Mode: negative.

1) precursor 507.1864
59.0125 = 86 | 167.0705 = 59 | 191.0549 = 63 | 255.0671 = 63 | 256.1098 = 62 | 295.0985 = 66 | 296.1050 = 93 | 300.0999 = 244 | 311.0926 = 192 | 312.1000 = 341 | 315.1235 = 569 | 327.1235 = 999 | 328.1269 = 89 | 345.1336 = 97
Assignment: [M-H]- of C25H32O11; a weak lead is Massonianoside D, COc1cc(C2Oc3c(O)cc(CCCO)cc3C2CO)ccc1OC1OC(CO)C(O)C(O)C1O or something close to it. Class: 2-arylbenzofuran flavonoids. Collision energy 27.5.
Peaks:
255.0671 C15H11O4-
295.0985 C18H15O4-
300.0999 C17H16O5-•
311.0926 C18H15O5- (loss of C7H16O6)
312.1000 C18H16O5-•
315.1235 C18H19O5- (loss of C7H12O6)
327.1235 C19H19O5- (loss of C6H12O6)
345.1336 C19H21O6- (loss of C6H10O5)

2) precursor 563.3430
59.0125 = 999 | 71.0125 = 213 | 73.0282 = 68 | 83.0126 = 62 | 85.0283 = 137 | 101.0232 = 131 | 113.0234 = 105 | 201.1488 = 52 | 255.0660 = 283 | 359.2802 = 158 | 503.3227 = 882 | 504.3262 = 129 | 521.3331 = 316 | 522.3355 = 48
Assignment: Losses from the precursor: C2H2O to 521.3331, C2H4O2 to 503.3227. No confident formula. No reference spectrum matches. Collision energy 27.5.

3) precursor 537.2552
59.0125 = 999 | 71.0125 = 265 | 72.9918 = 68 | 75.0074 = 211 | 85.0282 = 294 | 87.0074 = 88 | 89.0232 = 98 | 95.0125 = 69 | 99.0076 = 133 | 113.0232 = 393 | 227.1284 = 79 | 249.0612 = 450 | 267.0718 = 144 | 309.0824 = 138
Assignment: Ion formula probably C24H41O13-. This spectrum alone may not be enough to confirm it. Collision energy 27.5.

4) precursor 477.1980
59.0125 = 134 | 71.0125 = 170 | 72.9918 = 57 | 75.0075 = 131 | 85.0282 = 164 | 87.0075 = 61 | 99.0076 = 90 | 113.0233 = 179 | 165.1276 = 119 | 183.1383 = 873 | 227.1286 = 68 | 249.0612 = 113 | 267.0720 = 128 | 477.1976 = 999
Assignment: Ion formula probably C21H33O12-. This spectrum alone may not be enough to confirm it. Collision energy 27.5.
Chance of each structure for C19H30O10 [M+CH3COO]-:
COc1cc(CCCO)ccc1OC(CO)COC1OC(CO)C(O)C(O)C1O 28%
something else 72%
Peaks:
183.1383 C11H19O2-
227.1286 C12H19O4-
249.0612 C9H13O8-
267.0720 C9H15O9-
477.1976 precursor

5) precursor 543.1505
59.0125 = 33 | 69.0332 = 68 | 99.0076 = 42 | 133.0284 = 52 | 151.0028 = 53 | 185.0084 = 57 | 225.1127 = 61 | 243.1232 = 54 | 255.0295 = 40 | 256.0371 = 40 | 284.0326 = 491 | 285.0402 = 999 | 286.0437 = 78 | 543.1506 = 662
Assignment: Likely formula C27H28O12 ([M-H]-, ion C27H27O12-). Class: Flavonoids. Collision energy 27.5.
Chance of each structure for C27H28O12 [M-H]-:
CC(=O)COC1C(C)OC(Oc2c(-c3ccc(O)cc3)oc3cc(O)cc(O)c3c2=O)C(O)C1OCC(C)=O 21%
CCCC1OC(Oc2c(-c3ccc(O)cc3)oc3cc(O)cc(O)c3c2=O)C(O)C(OC(C)=O)C1OC(C)=O 16%
CCCC1OC(Oc2c(-c3ccc(O)cc3)oc3cc(O)cc(O)c3c2=O)C(OC(C)=O)C(O)C1OC(C)=O 15%
something else 48%
Peaks:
185.0084 C7H5O6-
225.1127 C12H17O4-
243.1232 C12H19O5-
284.0326 C15H8O6-•
285.0402 C15H9O6-
543.1506 precursor

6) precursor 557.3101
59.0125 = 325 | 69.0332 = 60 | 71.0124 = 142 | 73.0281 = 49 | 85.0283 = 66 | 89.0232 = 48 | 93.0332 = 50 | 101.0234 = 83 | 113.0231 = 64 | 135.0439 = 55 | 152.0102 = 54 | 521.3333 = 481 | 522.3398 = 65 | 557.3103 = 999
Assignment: Losses from the precursor: HCl to 521.3333. No confident formula. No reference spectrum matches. Collision energy 27.5.

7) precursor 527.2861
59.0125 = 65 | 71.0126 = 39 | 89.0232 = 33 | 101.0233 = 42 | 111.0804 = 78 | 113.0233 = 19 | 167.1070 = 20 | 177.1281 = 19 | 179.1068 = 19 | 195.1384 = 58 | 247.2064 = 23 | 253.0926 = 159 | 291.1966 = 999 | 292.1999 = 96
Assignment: Likely formula C27H44O10 ([M-H]-, ion C27H43O10-). Class: Fatty Acyls. Collision energy 27.5.
Peaks:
195.1384 C12H19O2-
253.0926 C9H17O8-
291.1966 C18H27O3-

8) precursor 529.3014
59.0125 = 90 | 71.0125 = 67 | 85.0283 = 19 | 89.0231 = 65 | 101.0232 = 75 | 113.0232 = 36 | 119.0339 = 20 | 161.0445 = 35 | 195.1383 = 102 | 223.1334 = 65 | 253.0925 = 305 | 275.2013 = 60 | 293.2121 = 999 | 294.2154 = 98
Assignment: A weak lead: MGMG 18:3;O, C27H46O10, [M-H]-. Collision energy 27.5.
Peaks:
195.1383 C12H19O2-
223.1334 C13H19O3-
253.0925 C9H17O8-
275.2013 C18H27O2-
293.2121 C18H29O3-

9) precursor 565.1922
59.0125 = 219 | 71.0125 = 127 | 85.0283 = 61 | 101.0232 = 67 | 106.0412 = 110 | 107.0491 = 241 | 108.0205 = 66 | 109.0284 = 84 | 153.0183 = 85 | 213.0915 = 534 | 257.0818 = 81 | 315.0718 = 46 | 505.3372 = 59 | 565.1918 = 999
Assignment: Small ions: 108.0205 C4H2N3O-, 106.0412 C5H4N3-. No confident formula. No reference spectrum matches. Collision energy 27.5.

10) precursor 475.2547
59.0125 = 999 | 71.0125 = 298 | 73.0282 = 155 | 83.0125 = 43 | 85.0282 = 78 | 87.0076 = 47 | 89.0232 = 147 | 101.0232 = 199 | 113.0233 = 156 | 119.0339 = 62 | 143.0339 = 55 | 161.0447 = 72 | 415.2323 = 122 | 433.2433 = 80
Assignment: Ion formula probably C23H39O10-. This spectrum alone may not be enough to confirm it. Collision energy 27.5.

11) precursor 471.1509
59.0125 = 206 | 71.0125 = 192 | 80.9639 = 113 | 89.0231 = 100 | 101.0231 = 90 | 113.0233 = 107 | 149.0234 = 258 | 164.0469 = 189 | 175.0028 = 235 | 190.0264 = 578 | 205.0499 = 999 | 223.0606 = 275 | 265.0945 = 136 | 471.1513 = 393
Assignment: [M-H]- of C21H28O12; a weak lead is COc1cc(C=CC(=O)OCC2OC(OC(C)(C)C(=O)O)C(O)C(O)C2O)cc(OC)c1O or something close to it. Class: Cinnamic acids and derivatives. Collision energy 27.5.
Chance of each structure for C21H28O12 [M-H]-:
COc1cc(C=CC(=O)OCC2OC(OC(C)(C)C(=O)O)C(O)C(O)C2O)cc(OC)c1O 63%
something else 37%
Peaks:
190.0264 C10H6O4-•
205.0499 C11H9O4-
223.0606 C11H11O5-
471.1513 precursor

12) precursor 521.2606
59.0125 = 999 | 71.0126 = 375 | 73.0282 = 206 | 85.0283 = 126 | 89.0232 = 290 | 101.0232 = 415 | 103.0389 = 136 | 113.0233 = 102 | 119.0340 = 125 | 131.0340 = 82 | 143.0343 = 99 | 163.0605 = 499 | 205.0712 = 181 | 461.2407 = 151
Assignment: Ion formula probably C24H41O12-. This spectrum alone may not be enough to confirm it. Collision energy 27.5.

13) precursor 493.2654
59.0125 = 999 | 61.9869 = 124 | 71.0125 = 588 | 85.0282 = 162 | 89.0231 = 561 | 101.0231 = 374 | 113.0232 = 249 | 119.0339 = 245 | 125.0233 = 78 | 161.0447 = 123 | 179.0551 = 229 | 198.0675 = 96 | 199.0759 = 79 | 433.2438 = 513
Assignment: Losses from the precursor: C2H4O2 to 433.2438. No confident formula. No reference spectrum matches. Collision energy 27.5.

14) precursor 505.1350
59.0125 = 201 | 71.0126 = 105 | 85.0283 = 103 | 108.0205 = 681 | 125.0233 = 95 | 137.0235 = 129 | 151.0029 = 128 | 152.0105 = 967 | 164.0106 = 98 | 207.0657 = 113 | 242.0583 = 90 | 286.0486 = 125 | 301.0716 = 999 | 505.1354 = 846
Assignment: Likely formula C24H26O12 ([M-H]-, ion C24H25O12-). Collision energy 27.5.

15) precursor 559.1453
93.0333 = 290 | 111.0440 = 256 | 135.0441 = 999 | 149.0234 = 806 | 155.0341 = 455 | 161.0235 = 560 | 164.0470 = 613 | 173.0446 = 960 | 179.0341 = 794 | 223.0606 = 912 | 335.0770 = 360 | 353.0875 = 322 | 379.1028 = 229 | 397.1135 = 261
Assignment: Likely formula C27H28O13 ([M-H]-, ion C27H27O13-). Collision energy 27.5.

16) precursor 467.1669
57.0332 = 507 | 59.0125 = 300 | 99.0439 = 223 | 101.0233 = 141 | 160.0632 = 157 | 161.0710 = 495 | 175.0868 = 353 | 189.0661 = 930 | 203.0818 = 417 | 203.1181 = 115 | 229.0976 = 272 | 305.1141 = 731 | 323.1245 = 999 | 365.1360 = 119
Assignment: Losses from the precursor: C6H10O5 to 305.1141. Small ions: 160.0632 C7H6N5-. No confident formula. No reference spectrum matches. Collision energy 27.5.

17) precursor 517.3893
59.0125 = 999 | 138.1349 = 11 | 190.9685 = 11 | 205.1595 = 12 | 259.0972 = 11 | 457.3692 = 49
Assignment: The ion is C32H53O5-. Collision energy 27.5.

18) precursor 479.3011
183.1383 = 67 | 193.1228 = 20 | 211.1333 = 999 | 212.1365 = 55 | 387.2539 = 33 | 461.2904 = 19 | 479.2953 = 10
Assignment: Likely formula C27H44O7 ([M-H]-, ion C27H43O7-). Collision energy 27.5.
Peaks:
183.1383 C11H19O2-
211.1333 C12H19O3-

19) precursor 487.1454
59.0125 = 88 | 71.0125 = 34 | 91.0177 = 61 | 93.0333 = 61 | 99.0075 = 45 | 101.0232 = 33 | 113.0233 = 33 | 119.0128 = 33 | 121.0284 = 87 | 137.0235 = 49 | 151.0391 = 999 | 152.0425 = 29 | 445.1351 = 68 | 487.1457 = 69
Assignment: Likely formula C21H28O13 ([M-H]-, ion C21H27O13-). Collision energy 27.5.

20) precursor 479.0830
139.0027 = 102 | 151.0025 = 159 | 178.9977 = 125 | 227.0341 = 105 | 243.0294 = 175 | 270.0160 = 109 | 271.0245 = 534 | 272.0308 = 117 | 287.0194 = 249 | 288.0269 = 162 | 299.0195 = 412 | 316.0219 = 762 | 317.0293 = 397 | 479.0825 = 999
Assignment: Likely Myricetin-3-O-galactoside, O=c1c(OC2OC(CO)C(O)C(O)C2O)c(-c2cc(O)c(O)c(O)c2)oc2cc(O)cc(O)c12 or a close isomer (C21H20O13, [M-H]-). Class: Flavonoids. Collision energy 27.5.
Peaks:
243.0294 C13H7O5-
288.0269 C14H8O7-•
316.0219 C15H8O8-•
479.0825 precursor

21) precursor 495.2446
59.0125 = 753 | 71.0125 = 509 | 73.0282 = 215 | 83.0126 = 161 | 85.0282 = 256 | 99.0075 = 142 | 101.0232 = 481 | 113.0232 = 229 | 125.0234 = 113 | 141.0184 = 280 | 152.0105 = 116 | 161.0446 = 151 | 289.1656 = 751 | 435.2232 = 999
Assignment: Ion formula probably C22H39O12-. This spectrum alone may not be enough to confirm it. Collision energy 27.5.

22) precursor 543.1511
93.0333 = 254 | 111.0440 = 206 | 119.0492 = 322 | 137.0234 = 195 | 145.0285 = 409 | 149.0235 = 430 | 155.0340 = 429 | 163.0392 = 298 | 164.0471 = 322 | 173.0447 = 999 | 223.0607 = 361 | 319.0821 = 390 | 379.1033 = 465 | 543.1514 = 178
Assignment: The ion is C27H27O12-. Collision energy 27.5.

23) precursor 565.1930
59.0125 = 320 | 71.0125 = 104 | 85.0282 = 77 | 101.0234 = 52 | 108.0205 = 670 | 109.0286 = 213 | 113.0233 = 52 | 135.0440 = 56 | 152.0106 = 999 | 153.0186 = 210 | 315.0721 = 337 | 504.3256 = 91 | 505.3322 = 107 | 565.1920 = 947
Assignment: Ion formula probably C27H33O13-. This spectrum alone may not be enough to confirm it. Collision energy 27.5.

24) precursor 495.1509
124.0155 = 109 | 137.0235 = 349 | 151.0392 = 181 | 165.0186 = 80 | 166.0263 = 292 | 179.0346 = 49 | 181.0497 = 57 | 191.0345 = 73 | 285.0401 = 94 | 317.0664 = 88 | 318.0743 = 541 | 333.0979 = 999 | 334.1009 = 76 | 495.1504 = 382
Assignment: Likely formula C23H28O12 ([M-H]-, ion C23H27O12-). Collision energy 27.5.
Peaks:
151.0392 C8H7O3-
165.0186 C8H5O4-
166.0263 C8H6O4-•
179.0346 C9H7O4-
191.0345 C10H7O4-
285.0401 C15H9O6-
317.0664 C16H13O7- (loss of C7H14O5)
318.0743 C16H14O7-•
333.0979 C17H17O7- (loss of C6H10O5)
495.1504 precursor

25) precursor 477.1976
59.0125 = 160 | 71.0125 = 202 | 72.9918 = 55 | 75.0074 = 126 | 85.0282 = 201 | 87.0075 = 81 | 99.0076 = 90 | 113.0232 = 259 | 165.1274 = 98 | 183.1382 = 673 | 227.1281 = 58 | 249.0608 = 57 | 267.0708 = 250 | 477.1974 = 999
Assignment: Ion formula probably C21H33O12-. This spectrum alone may not be enough to confirm it. Collision energy 27.5.

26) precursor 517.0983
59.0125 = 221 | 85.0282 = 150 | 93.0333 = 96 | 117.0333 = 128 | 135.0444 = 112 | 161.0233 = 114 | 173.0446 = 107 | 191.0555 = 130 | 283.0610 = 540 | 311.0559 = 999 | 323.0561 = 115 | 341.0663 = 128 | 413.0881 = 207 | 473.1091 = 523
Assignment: Tentatively O=C(O)CC(=O)OCC1OC(c2c(O)cc(O)c3c(=O)cc(-c4ccc(O)cc4)oc23)C(O)C(O)C1O (C24H22O13, [M-H]-). Class: Flavonoids. Collision energy 27.5.
Chance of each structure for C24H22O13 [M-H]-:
O=C(O)CC(=O)OCC1OC(c2c(O)cc(O)c3c(=O)cc(-c4ccc(O)cc4)oc23)C(O)C(O)C1O 59%
something else 41%
Peaks:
135.0444 C8H7O2-
191.0555 C7H11O6-
283.0610 C16H11O5-
311.0559 C17H11O6-
323.0561 C18H11O6- (loss of C6H10O7)
341.0663 C18H13O7- (loss of C6H8O6)
413.0881 C21H17O9- (loss of C3H4O4)
473.1091 C23H21O11- (loss of CO2)

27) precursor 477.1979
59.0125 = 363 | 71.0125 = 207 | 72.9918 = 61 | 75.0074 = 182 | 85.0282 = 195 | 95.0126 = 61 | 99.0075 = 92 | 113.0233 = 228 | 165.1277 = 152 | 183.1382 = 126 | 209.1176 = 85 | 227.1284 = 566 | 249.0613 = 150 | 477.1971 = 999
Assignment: Ion formula probably C21H33O12-. This spectrum alone may not be enough to confirm it. Collision energy 27.5.

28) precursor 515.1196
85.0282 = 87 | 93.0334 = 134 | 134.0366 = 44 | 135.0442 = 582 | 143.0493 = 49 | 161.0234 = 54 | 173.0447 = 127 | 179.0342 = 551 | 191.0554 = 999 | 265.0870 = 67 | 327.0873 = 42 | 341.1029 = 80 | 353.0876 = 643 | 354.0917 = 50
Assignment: Tentatively 3,4-di-O-caffeoylquinic acid, O=C(C=Cc1ccc(O)c(O)c1)OC1CC(O)(C(=O)O)CC(O)C1OC(=O)C=Cc1ccc(O)c(O)c1 (C25H24O12, [M-H]-). This spectrum alone may not be enough to confirm it. Collision energy 27.5.
Chance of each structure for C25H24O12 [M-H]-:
3,4-di-O-caffeoylquinic acid, O=C(C=Cc1ccc(O)c(O)c1)OC1CC(O)(C(=O)O)CC(O)C1OC(=O)C=Cc1ccc(O)c(O)c1 50%
Isochlorogenic acid A, O=C(C=Cc1ccc(O)c(O)c1)OC1CC(O)(C(=O)O)CC(OC(=O)C=Cc2ccc(O)c(O)c2)C1O 4%
something else 46%
Peaks:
179.0342 C9H7O4-
191.0554 C7H11O6-
265.0870 C17H13O3-
327.0873 C18H15O6- (loss of C7H8O6)
341.1029 C19H17O6- (loss of C6H6O6)
353.0876 C16H17O9- (loss of C9H6O3)

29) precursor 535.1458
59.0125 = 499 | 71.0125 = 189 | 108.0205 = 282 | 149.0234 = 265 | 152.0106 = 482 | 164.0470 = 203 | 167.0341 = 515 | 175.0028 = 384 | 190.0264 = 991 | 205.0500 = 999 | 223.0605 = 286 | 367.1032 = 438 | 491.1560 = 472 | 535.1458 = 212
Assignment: Losses from the precursor: CO2 to 491.1560. Small ions: 108.0205 C4H2N3O-. Ranked ion formulas (unconfirmed): C18H27N6O11S- (100% of fragment height). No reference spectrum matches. Collision energy 27.5.

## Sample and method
Source given for the study: Wisteria sinensis
Mass spectrometer: Q Exactive
Title: Reference metabolome of Wisteria sinensis, several tissues, redundant spectra removed
